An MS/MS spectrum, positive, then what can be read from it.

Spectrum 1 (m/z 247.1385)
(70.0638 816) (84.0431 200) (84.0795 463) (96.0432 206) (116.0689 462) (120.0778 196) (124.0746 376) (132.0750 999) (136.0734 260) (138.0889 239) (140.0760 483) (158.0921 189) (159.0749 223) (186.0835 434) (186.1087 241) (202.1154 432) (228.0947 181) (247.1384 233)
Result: Losses from the precursor: CH3NO to 202.1154. Fragments with one fitting formula: 84.0795 C5H10N+, 70.0638 C4H8N+. Possible markers: 84.0795 (lysine or pipecolate immonium), 70.0638 (proline immonium). Elutes at 0.2 min.

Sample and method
Organism or sample type: Homo sapiens
Mass spectrometer: maXis
Preparation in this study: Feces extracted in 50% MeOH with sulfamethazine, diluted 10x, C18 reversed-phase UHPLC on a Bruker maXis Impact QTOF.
Sample: treatment: no buffer; extract: 50% methanol; method: C18 RP-UHPLC, Bruker maXis Impact; clinical group: HIV infection with opioid and methamphetamine addiction; material: feces
Project: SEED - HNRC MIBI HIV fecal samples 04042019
